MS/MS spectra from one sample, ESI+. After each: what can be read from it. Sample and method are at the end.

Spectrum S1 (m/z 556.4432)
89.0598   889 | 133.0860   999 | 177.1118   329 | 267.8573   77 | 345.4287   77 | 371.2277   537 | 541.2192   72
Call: Likely Octaethylene glycol monododecyl ether, CCCCCCCCCCCCOCCOCCOCCOCCOCCOCCOCCOCCO or a close isomer (C28H58O9, [M+NH4]+). Likely class: Organooxygen compounds. Confidence 0.75.
Structure candidates for C28H58O9 [M+NH4]+, most likely first: Octaethylene glycol monododecyl ether, CCCCCCCCCCCCOCCOCCOCCOCCOCCOCCOCCOCCO, p=0.75; something else, p=0.25
Peak assignments: 89.0598: C4H9O2+; 133.0860: C6H13O3+; 177.1118: C8H17O4+; 371.2277: C16H35O9+

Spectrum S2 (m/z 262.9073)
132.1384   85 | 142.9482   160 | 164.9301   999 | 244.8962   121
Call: Reads as inorganic or metal-containing ion. Confidence 0.80.

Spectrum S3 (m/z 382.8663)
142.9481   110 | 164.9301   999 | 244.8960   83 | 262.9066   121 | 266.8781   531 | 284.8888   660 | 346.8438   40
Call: Reads as inorganic or metal-containing ion. Confidence 0.80.

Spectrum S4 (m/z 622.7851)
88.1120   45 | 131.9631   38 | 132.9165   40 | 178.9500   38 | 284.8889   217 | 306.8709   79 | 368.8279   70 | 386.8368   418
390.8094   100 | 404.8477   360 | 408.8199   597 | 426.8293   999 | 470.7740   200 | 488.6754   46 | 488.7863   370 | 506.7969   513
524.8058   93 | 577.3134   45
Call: Reads as inorganic or metal-containing ion. Confidence 0.80.

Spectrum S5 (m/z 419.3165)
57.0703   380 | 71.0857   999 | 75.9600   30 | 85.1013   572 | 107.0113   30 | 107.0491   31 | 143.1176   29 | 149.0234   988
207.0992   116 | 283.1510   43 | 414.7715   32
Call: Ranked ion formulas (unconfirmed): C26H43O4+ (74% of fragment height). The first would be C26H42O4 as [M+H]+. If C26H43O4+: assigned ions: 149.0234 C8H5O3+, 85.1013 C6H13+, 71.0857 C5H11+, 57.0703 C4H9+. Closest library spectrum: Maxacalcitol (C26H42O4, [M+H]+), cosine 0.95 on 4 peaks; too weak to name it.

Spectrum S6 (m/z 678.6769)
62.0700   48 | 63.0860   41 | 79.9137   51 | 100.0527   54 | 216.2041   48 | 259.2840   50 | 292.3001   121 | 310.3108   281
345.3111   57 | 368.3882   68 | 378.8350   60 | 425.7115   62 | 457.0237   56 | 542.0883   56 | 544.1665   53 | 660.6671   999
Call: A weak lead: Cer 44:0;O3, C44H89NO4, [M+H-H2O]+. Another ion of the same compound would help confirm this. Confidence 0.54.
Peak assignments: 292.3001: C20H38N+; 310.3108: C20H40NO+; 368.3882: C24H50NO+; 660.6671: C44H86NO2+

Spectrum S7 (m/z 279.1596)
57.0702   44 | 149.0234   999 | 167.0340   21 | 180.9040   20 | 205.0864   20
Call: C16H23O4+; most likely C16H22O4 as [M+H]+. No structure assigned. Likely class: Benzene and substituted derivatives. Confidence 0.77.
Structure candidates for C16H22O4 [M+H]+, most likely first: Dibutyl phthalate, CCCCOC(=O)c1ccccc1C(=O)OCCCC, p=0.47; Octyl hydrogen phthalate, CCCCCCCCOC(=O)c1ccccc1C(=O)O, p=0.08; Diisobutyl phthalate, CC(C)COC(=O)c1ccccc1C(=O)OCC(C)C, p=0.06; Butyl isobutyl phthalate, CCCCOC(=O)c1ccccc1C(=O)OCC(C)C, p=0.05; something else, p=0.34
Peak assignments: 57.0702: C4H9+; 149.0234: C8H5O3+

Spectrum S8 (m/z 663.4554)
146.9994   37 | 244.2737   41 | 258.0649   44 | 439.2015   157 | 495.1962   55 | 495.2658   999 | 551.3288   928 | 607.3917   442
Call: Likely Tris(2,4-di-tert-butylphenyl)phosphate, CC(C)(C)c1ccc(OP(=O)(Oc2ccc(C(C)(C)C)cc2C(C)(C)C)Oc2ccc(C(C)(C)C)cc2C(C)(C)C)c(C(C)(C)C)c1 (C42H63O4P, [M+H]+). Likely class: Organic phosphoric acids and derivatives. Confidence 0.80.
Structure candidates for C42H63O4P [M+H]+, most likely first: Tris(2,4-di-tert-butylphenyl)phosphate, CC(C)(C)c1ccc(OP(=O)(Oc2ccc(C(C)(C)C)cc2C(C)(C)C)Oc2ccc(C(C)(C)C)cc2C(C)(C)C)c(C(C)(C)C)c1, p=0.80; tris(3,5-ditert-butylphenyl) phosphate, CC(C)(C)c1cc(OP(=O)(Oc2cc(C(C)(C)C)cc(C(C)(C)C)c2)Oc2cc(C(C)(C)C)cc(C(C)(C)C)c2)cc(C(C)(C)C)c1, p=0.04; something else, p=0.16
Peak assignments: 439.2015: C26H32O4P+; 495.2658: C30H40O4P+; 551.3288: C34H48O4P+; 607.3917: C38H56O4P+

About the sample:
Organism: Homo sapiens
Mass spectrometer: Thermo Q Exactive Orbitrap
Preparation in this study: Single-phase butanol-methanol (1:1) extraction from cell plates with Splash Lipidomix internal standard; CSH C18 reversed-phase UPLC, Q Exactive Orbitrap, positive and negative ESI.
Material: LNCaP AI cells
Method: positive polarity, reversed-phase C18
Strain: LNCaP AI
Extract: butanol-methanol (1:1)
Sample: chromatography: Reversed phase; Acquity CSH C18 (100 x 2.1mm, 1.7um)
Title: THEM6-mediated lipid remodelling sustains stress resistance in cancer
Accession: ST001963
